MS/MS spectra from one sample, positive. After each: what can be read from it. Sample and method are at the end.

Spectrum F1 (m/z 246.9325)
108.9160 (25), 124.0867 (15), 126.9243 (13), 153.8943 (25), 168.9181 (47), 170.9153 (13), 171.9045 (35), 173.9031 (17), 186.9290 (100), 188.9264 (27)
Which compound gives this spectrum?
Likely inorganic or metal-containing ion. RT 9.9 min.

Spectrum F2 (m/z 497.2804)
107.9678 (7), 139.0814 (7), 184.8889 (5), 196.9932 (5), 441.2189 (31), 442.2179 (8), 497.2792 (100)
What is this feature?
Best ion formula, uncertain: C28H43NaO4P+. Another ion of the same compound would help confirm this. RT 6.2 min.

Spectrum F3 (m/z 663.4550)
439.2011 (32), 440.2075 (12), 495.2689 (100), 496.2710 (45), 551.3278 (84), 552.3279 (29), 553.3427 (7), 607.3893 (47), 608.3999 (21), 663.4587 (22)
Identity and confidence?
Best ion formula, uncertain: C42H64O4P+. The call may need more than this one scan. RT 7.6 min.

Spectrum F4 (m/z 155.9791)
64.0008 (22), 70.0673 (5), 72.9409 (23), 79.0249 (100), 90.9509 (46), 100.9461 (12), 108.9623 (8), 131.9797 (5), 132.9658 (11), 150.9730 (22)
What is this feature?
Likely inorganic or metal-containing ion. RT 10.0 min.

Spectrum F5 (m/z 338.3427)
83.0868 (100, C6H11+), 95.0862 (47, C7H11+), 97.0666 (47), 97.1021 (81, C7H13+), 100.0773 (53, C5H10NO+), 114.0928 (50, C6H12NO+), 121.1021 (65, C9H13+), 135.1185 (84, C10H15+), 149.1325 (58, C11H17+), 338.3426 (69, C22H44NO+ precursor)
Which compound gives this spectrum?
Likely formula C22H43NO ([M+H]+, ion C22H44NO+). RT 6.8 min.

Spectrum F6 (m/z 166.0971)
83.0623 (17), 103.0538 (11), 120.0817 (16), 124.0873 (100, C6H10N3+), 125.0922 (8), 148.0856 (5)
Which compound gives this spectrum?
Best ion formula, uncertain: C8H12N3O+. RT 9.2 min.

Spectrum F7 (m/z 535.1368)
107.9670 (13), 183.1398 (4), 225.1150 (8), 277.1406 (4), 279.0645 (100, C15H12NaO4+), 280.0656 (21), 281.0695 (6), 281.1384 (7), 297.0721 (10), 337.1085 (5)
What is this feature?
Likely Dihydrodaidzein, O=C1c2ccc(O)cc2OCC1c1ccc(O)cc1 (C15H12O4, [2M+Na]+). Another ion of the same compound would help confirm this. RT 3.4 min.

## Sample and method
Acquired on: impact HD
Run type: standard
Material: mixture of 33 dietary reference standards
Dataset: Mixture of 33 substrates commonly found in diet - Stability test
